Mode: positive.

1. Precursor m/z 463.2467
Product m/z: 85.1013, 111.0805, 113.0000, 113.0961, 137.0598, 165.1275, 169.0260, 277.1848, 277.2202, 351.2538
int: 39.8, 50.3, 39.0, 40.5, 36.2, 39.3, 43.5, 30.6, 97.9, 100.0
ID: Low-mass fragments fit 165.1275 C11H17O+, 113.0961 C7H13O+, 111.0805 C7H11O+, 85.1013 C6H13+. Observed at 248 s.

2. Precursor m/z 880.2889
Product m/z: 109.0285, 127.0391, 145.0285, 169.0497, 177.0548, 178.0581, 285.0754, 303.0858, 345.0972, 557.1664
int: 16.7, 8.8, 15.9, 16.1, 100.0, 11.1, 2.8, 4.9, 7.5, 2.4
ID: [M+NH4]+ of C40H46O21; a weak lead is COc1cc(C=CC(=O)OCC2OC(COC(C)=O)(OC3OC(COC(C)=O)C(O)C(OC(C)=O)C3OC(C)=O)C(OC(=O)C=Cc3ccc(O)c(OC)c3)C2O)ccc1O or something close to it. Likely class: Carboxylic acids and derivatives. Estimated probability 0.53. Observed at 248 s.
Ranked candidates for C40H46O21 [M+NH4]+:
COc1cc(C=CC(=O)OCC2OC(COC(C)=O)(OC3OC(COC(C)=O)C(OC(C)=O)C(O)C3OC(C)=O)C(OC(=O)C=Cc3ccc(O)c(OC)c3)C2O)ccc1O, p=30%
COc1cc(C=CC(=O)OCC2OC(COC(C)=O)(OC3OC(COC(C)=O)C(O)C(OC(C)=O)C3OC(C)=O)C(OC(=O)C=Cc3ccc(O)c(OC)c3)C2O)ccc1O, p=19%
COc1cc(C=CC(=O)OCC2OC(COC(C)=O)(OC3OC(COC(C)=O)C(OC(C)=O)C(OC(C)=O)C3O)C(OC(=O)C=Cc3ccc(O)c(OC)c3)C2O)ccc1O, p=9%
other, p=42%
Peak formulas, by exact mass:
109.0285 = C6H5O2+
127.0391 = C6H7O3+
145.0285 = C9H5O2+
169.0497 = C8H9O4+
177.0548 = C10H9O3+
303.0858 = C16H15O6+
345.0972 = C18H17O7+

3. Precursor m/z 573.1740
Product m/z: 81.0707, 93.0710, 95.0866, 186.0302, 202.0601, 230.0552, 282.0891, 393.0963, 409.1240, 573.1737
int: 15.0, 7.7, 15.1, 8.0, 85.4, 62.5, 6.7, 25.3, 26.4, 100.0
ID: Ion C30H30NaO10+, likely [M+Na]+ of C30H30O10; structure open. Estimated probability 0.70. Observed at 248 s.
Peak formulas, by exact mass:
81.0707 = C6H9+
95.0866 = C7H11+
202.0601 = C10H11NaO3+•
230.0552 = C11H11NaO4+•
409.1240 = C21H22NaO7+
573.1737 = precursor

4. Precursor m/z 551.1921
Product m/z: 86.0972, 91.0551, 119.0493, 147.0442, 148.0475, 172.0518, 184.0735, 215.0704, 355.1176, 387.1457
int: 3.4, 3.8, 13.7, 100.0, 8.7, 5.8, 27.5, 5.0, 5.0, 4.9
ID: Tentative composition C30H31O10+. This ion alone may not settle the call. Estimated probability 0.75. Observed at 249 s.
Peak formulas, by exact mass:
119.0493 = C8H7O+
147.0442 = C9H7O2+
184.0735 = C9H12O4+•
215.0704 = C13H11O3+
355.1176 = C20H19O6+
387.1457 = C21H23O7+

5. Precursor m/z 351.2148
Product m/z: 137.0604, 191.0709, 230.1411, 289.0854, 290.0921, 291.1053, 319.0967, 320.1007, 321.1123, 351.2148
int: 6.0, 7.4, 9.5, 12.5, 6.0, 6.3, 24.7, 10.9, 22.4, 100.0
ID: Tentative composition C20H31O5+. A better scan would help confirm this. Observed at 249 s.

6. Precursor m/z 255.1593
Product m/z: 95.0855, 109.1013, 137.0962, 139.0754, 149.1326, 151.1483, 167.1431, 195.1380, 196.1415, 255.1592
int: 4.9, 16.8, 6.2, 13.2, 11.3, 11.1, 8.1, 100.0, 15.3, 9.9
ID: Ion C14H23O4+, likely [M+H]+ of C14H22O4; structure open. Estimated probability 0.90. Observed at 249 s.
Peak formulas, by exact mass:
95.0855 = C7H11+
109.1013 = C8H13+
137.0962 = C9H13O+
139.0754 = C8H11O2+
149.1326 = C11H17+
151.1483 = C11H19+
167.1431 = C11H19O+
195.1380 = C12H19O2+
255.1592 = precursor

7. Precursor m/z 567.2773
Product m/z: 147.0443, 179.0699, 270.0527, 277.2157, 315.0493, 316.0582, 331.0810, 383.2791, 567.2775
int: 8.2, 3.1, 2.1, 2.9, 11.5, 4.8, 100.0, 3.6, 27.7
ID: Tentative composition C27H44NaO11+. A better scan would help confirm this. Some main peaks are unassigned, so the spectrum may be mixed. Observed at 249 s.

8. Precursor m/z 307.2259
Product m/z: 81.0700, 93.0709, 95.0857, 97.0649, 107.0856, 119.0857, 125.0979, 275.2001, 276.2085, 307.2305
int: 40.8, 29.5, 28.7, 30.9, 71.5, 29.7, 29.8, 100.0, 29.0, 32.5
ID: Ion formula C19H31O3+; adduct and structure open. A better scan would help confirm this. Estimated probability 0.98. Observed at 252 s.
Ranked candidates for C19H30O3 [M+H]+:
CCC=CCC1=C(CCCCCCCC(=O)OC)CCC1=O (in silico), p=6%
CCCC=CC1=C(CCCCCCCC(=O)OC)C(=O)CC1, p=4%
other, p=90%
Peak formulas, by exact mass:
81.0700 = C6H9+
93.0709 = C7H9+
95.0857 = C7H11+
97.0649 = C6H9O+
107.0856 = C8H11+
119.0857 = C9H11+
275.2001 = C18H27O2+
276.2085 = C18H28O2+•
307.2305 = precursor

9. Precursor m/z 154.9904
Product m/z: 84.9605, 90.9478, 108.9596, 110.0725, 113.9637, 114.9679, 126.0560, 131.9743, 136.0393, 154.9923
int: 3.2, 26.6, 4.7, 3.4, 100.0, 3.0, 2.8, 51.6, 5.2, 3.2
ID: Likely inorganic or metal-containing ion. Estimated probability 0.80. Observed at 252 s.

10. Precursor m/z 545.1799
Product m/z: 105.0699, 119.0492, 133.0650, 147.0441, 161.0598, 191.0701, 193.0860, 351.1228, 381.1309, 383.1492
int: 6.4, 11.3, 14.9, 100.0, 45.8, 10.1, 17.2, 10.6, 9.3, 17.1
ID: Ion C29H30NaO9+, likely [M+Na]+ of C29H30O9; structure open. A better scan would help confirm this. Estimated probability 0.73. Observed at 255 s.
Peak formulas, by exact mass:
105.0699 = C8H9+
119.0492 = C8H7O+
133.0650 = C9H9O+
147.0441 = C9H7O2+
161.0598 = C10H9O2+
191.0701 = C11H11O3+
193.0860 = C11H13O3+
351.1228 = C21H19O5+
381.1309 = C20H22NaO6+
383.1492 = C22H23O6+

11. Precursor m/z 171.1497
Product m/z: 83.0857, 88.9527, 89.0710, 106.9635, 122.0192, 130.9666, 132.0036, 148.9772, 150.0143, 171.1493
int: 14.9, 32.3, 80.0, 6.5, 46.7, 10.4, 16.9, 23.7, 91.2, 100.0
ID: Tentative composition C9H19N2O+. The call may need more than this one scan. Some main peaks are unassigned, so the spectrum may be mixed. Observed at 255 s.

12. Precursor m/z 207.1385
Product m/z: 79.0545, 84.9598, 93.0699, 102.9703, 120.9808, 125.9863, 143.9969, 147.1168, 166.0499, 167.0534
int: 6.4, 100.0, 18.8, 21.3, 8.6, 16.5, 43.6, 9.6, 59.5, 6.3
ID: Ion formula C13H19O2+; adduct and structure open. A better scan would help confirm this. Some main peaks are unassigned, so the spectrum may be mixed. Observed at 255 s.

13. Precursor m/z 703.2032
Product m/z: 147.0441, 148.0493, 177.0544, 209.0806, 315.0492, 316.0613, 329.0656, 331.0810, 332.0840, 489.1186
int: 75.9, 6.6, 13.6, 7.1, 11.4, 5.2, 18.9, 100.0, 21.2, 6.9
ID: Tentative composition C37H35O14+. Estimated probability 0.51. Observed at 255 s.
Peak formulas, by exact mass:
147.0441 = C9H7O2+
177.0544 = C10H9O3+
209.0806 = C11H13O4+
315.0492 = C16H11O7+
329.0656 = C17H13O7+
331.0810 = C17H15O7+
489.1186 = C27H21O9+

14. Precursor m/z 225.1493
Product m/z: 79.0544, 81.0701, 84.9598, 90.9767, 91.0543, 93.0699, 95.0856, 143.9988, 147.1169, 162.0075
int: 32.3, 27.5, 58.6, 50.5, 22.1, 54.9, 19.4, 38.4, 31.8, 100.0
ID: Tentative composition C13H21O3+. Some main peaks are unassigned, so the spectrum may be mixed. Observed at 256 s.

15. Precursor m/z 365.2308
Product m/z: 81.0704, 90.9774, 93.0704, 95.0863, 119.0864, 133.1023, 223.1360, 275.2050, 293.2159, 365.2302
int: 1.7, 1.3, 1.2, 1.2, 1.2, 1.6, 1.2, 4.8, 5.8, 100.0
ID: Low-mass fragments fit 119.0864 C9H11+, 95.0863 C7H11+, 93.0704 C7H9+, 81.0704 C6H9+. Observed at 257 s.

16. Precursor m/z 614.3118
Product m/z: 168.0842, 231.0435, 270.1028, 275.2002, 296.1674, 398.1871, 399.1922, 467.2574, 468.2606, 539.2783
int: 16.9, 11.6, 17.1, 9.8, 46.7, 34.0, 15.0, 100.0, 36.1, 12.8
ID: Ion C29H48N3O9S+, likely [M+H]+ of C29H47N3O9S; structure open. This ion alone may not settle the call. Estimated probability 0.81. Observed at 259 s.
Peak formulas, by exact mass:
168.0842 = C9H14NS+
270.1028 = C18H12N3+
275.2002 = C18H27O2+
296.1674 = C16H26NO2S+
398.1871 = C19H30N2O5S+•
467.2574 = C24H39N2O5S+
539.2783 = C27H43N2O7S+

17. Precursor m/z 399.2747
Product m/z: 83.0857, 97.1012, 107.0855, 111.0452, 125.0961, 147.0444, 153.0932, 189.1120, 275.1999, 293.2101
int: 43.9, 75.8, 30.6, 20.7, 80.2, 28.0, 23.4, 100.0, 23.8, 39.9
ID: Tentative composition C22H39O6+. This ion alone may not settle the call. Estimated probability 0.74. Observed at 259 s.
Peak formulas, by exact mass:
83.0857 = C6H11+
97.1012 = C7H13+
107.0855 = C8H11+
125.0961 = C8H13O+
147.0444 = C9H7O2+
189.1120 = C9H17O4+
293.2101 = C18H29O3+

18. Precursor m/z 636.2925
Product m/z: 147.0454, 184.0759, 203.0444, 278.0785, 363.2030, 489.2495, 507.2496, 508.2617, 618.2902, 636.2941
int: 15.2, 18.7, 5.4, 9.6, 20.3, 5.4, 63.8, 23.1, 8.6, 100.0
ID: Ion C29H47N3NaO9S+, likely [M+Na]+ of C29H47N3O9S; structure open. Estimated probability 0.82. Observed at 259 s.
Peak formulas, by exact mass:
203.0444 = C10H7N2O3+
507.2496 = C24H40N2NaO6S+
636.2941 = precursor

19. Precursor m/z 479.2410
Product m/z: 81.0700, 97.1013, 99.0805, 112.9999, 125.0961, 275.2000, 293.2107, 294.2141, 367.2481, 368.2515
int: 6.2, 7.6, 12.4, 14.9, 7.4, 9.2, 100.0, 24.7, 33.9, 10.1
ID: Low-mass fragments fit 99.0805 C6H11O+, 97.1013 C7H13+, 81.0700 C6H9+. Observed at 260 s.

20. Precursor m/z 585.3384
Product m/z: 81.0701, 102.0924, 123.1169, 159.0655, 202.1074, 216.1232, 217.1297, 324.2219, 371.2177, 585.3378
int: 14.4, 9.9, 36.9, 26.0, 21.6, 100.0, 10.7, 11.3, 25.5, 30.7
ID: Tentative composition C29H49N2O10+. Estimated probability 0.58. Observed at 260 s.
Peak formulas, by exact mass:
81.0701 = C6H9+
102.0924 = C5H12NO+
123.1169 = C9H15+
159.0655 = C7H11O4+
202.1074 = C9H16NO4+
216.1232 = C10H18NO4+
371.2177 = C18H31N2O6+
585.3378 = precursor

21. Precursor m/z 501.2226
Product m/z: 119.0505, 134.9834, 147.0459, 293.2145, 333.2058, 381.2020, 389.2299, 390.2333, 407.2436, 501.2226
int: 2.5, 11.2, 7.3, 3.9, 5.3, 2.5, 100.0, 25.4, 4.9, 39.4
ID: Tentative composition C22H39NaO9P+. This ion alone may not settle the call. Estimated probability 0.66. Observed at 261 s.
Peak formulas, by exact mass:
134.9834 = C3H4O4P+
333.2058 = C20H29O4+
501.2226 = precursor

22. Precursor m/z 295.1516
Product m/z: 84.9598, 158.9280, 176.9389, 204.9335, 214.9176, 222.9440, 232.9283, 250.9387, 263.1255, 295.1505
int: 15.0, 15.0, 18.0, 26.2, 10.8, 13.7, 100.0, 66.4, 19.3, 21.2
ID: Ion C14H24NaO5+, likely [M+Na]+ of C14H24O5; structure open. Some main peaks are unassigned, so the spectrum may be mixed. Observed at 261 s.

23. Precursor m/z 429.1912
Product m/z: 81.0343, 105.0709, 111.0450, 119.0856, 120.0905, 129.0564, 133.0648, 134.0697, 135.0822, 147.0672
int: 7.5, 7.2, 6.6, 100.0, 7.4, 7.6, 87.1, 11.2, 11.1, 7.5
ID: Tentative composition C24H29O7+. Estimated probability 0.88. Observed at 262 s.
Peak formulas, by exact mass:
81.0343 = C5H5O+
105.0709 = C8H9+
111.0450 = C6H7O2+
119.0856 = C9H11+
133.0648 = C9H9O+

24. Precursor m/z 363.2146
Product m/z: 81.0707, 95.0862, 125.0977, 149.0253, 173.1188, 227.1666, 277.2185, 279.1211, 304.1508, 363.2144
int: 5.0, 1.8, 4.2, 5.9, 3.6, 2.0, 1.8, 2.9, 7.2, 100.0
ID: Tentative composition C19H32NaO5+. This ion alone may not settle the call. Observed at 262 s.

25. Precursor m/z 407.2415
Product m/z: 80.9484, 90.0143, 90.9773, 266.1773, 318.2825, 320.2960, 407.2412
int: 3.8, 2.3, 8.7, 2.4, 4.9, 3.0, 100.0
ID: Tentative composition C23H35O6+. A better scan would help confirm this. Observed at 262 s.

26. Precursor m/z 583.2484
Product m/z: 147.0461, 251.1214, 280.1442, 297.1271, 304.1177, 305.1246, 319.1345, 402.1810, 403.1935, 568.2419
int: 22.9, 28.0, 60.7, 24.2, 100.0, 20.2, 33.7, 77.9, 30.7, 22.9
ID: Tentative composition C30H40NaO10+. A better scan would help confirm this. Estimated probability 0.77. Observed at 263 s.
Peak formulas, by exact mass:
280.1442 = C17H21NaO2+•
297.1271 = C22H17O+
305.1246 = C13H21O8+
319.1345 = C21H19O3+
402.1810 = C24H27NaO4+•
403.1935 = C17H32NaO9+

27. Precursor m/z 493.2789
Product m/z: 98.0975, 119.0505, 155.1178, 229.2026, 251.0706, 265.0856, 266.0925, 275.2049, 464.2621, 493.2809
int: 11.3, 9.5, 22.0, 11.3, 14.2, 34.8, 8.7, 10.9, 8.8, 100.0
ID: [M+H]+ of C28H36N4O4; a weak lead is O=C1C2c3cc(ccc3OC2c2ccc(O)cc2)C2CC(O)=NCCCN1CCCCNCCCN2 or something close to it. Estimated probability 0.51. Observed at 264 s.
Ranked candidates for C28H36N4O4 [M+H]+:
O=C1C2c3cc(ccc3OC2c2ccc(O)cc2)C2CC(O)=NCCCN1CCCCNCCCN2, p=35%
O=C1CC2NCCCNCCCCN(CCCN1)C(=O)C=Cc1ccc(O)c(c1)Oc1ccc2cc1, p=12%
O=C1CC2NCCCNCCCCN(CCCN1)C(=O)C1c3c(cccc32)OC1c1ccc(O)cc1, p=11%
O=C1CC2NCCCCNCCCN(CCCN1)C(=O)C1c3cc2ccc3OC1c1ccc(O)cc1, p=6%
other, p=36%
Peak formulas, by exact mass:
98.0975 = C6H12N+
155.1178 = C8H15N2O+
229.2026 = C11H25N4O+
251.0706 = C16H11O3+
265.0856 = C17H13O3+
266.0925 = C15H12N3O2+
493.2809 = precursor

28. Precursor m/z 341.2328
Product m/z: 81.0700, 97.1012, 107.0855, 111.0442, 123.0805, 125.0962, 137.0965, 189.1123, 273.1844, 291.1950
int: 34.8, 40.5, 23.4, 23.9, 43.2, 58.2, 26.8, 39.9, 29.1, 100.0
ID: Tentatively the lipid FA 18:3;O3 methyl ester (C19H32O5, [M+H]+). Estimated probability 0.57. Observed at 264 s.
Peak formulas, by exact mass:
81.0700 = C6H9+
97.1012 = C7H13+
107.0855 = C8H11+
111.0442 = C6H7O2+
123.0805 = C8H11O+
125.0962 = C8H13O+
137.0965 = C9H13O+
189.1123 = C9H17O4+
273.1844 = C18H25O2+
291.1950 = C18H27O3+

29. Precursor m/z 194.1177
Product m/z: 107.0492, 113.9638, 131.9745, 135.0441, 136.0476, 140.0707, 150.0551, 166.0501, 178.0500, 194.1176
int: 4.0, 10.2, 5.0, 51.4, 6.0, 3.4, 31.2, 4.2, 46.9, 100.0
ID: Ion C11H16NO2+, likely [M+H]+ of C11H15NO2; structure open. Estimated probability 0.73. Observed at 265 s.
Peak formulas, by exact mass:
107.0492 = C7H7O+
135.0441 = C8H7O2+
140.0707 = C7H10NO2+
150.0551 = C8H8NO2+
194.1176 = precursor

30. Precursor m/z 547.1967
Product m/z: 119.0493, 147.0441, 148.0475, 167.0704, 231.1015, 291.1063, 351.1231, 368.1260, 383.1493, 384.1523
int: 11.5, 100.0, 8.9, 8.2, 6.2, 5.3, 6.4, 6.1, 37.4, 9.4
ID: Ion C31H31O9+, likely [M+H]+ of C31H30O9; structure open. Estimated probability 0.75. Observed at 266 s.
Peak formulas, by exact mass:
119.0493 = C8H7O+
147.0441 = C9H7O2+
167.0704 = C9H11O3+
231.1015 = C14H15O3+
291.1063 = C12H19O8+
351.1231 = C21H19O5+
383.1493 = C22H23O6+

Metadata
Source: Zea mays with Bacillus subtilis
Acquired on: Q-Exactive
Preparation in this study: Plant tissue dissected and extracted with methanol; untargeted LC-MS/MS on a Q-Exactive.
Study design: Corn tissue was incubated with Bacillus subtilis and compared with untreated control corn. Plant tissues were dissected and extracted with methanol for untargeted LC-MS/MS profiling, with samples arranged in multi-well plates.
Extract: methanol
Material: corn plant tissue
Treatment: Bacillus subtilis inoculation
Data set: Corn-Bacillus Interaction V
Keywords: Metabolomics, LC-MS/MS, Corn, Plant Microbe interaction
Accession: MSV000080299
